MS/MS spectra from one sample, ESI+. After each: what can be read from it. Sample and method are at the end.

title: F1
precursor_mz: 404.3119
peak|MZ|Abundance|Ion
1|91.0556|658|C7H7+
2|93.0699|467|C7H9+
3|105.0690|866|C8H9+
4|107.0870|354|C8H11+
5|117.0696|410|C9H9+
6|118.0854|892|C5H12NO2+
7|119.0845|999|C9H11+
8|120.0802|912|C8H10N+
9|121.1004|376|C9H13+
10|129.0682|412|C10H9+
11|131.0848|653|C10H11+
12|133.1005|960|C10H13+
13|143.0849|469|C11H11+
14|145.0989|497|C11H13+
15|147.1160|615|C11H15+
16|149.0933|216|
17|157.0999|329|C12H13+
18|161.1304|429|C12H17+
19|171.1145|554|C13H15+
20|175.1452|430|
21|185.1312|684|C14H17+
22|189.1603|350|
23|199.1440|434|
24|203.1767|569|C15H23+
25|245.2234|290|C18H29+ (loss of C7H13NO3)
26|269.2223|430|C20H29+ (loss of C5H13NO3)
27|287.2338|470|C20H31O+ (loss of C5H11NO2)
28|402.2933|496|
Annotation: Likely Phe-C16:0, CCCCCCCCCCCCCCCC(=O)NC(Cc1ccccc1)C(=O)O or a close isomer (C25H41NO3, [M+H]+). Class: Carboxylic acids and derivatives. Confidence 0.73. Elutes at 463 s.
Candidates for C25H41NO3 [M+H]+, with the chance of each: 24% Phe-C16:0, CCCCCCCCCCCCCCCC(=O)NC(Cc1ccccc1)C(=O)O | 76% not listed

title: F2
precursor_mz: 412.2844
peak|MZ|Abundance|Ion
1|79.0568|36|
2|91.0537|67|C7H7+
3|95.0862|86|C7H11+
4|102.0550|168|C4H8NO2+
5|104.0527|652|C4H10NS+
6|105.0707|50|C8H9+
7|107.0857|88|C8H11+
8|109.1021|57|C8H13+
9|119.0884|39|
10|120.0814|43|C8H10N+
11|121.1008|47|C9H13+
12|122.0991|40|
13|123.1158|49|C9H15+
14|125.0957|39|
15|130.9983|51|
16|133.0307|999|C5H9O2S+
17|134.0315|138|
18|135.0265|35|
19|150.0565|707|C5H12NO2S+
20|151.0590|37|
21|163.0214|36|
22|177.1624|38|
23|189.1611|42|C14H21+
24|313.1062|40|
25|318.2701|71|
26|364.2803|380|C22H38NO3+ (loss of CH4S)
27|365.2824|55|
28|410.3106|207|
Annotation: A weak lead: FA 18:2 amide of methionine, C23H41NO3S, [M+H]+. Confidence 0.58. Elutes at 460 s.

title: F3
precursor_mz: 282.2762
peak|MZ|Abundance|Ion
1|83.0877|219|
2|86.0602|247|C4H8NO+ (loss of C14H28)
3|91.0550|280|C7H7+ (loss of C11H29NO)
4|93.0691|933|C7H9+ (loss of C11H27NO)
5|95.0863|670|C7H11+ (loss of C11H25NO)
6|97.0658|382|C6H9O+ (loss of C12H27N)
7|97.1014|610|C7H13+ (loss of C11H23NO)
8|100.0764|879|C5H10NO+ (loss of C13H26)
9|105.0702|228|C8H9+ (loss of C10H27NO)
10|107.0845|749|C8H11+ (loss of C10H25NO)
11|109.1009|787|C8H13+ (loss of C10H23NO)
12|111.0797|679|C7H11O+ (loss of C11H25N)
13|111.1167|508|C8H15+ (loss of C10H21NO)
14|114.0912|832|C6H12NO+ (loss of C12H24)
15|121.1001|579|C9H13+ (loss of C9H23NO)
16|123.1153|251|C9H15+ (loss of C9H21NO)
17|125.0946|303|C8H13O+ (loss of C10H23N)
18|128.1074|229|C7H14NO+ (loss of C11H22)
19|135.1164|999|C10H15+ (loss of C8H21NO)
20|139.1094|257|C9H15O+ (loss of C9H21N)
21|142.1195|195|
22|149.1306|357|C11H17+ (loss of C7H19NO)
23|163.1462|326|
24|170.1899|218|C11H24N+ (loss of C7H12O)
25|240.2652|772|C16H34N+ (loss of C2H2O)
26|247.2408|571|C18H31+ (loss of H2O + NH3)
27|265.2500|399|C18H33O+ (loss of NH3)
28|282.2763|533|precursor
Annotation: Likely formula C18H35NO ([M+H]+, ion C18H36NO+). A better scan would help confirm this. Confidence 0.78. Elutes at 472 s.

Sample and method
Species: Mus musculus
MS platform: impact
Study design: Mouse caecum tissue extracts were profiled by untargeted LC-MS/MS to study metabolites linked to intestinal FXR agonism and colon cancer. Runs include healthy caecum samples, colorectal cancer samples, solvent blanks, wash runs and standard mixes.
Sample metadata: method: C18 RP-UHPLC, Bruker Maxis Impact, positive ESI; health: healthy; extract: methanol-water (1:1); material: caecum tissue
Project: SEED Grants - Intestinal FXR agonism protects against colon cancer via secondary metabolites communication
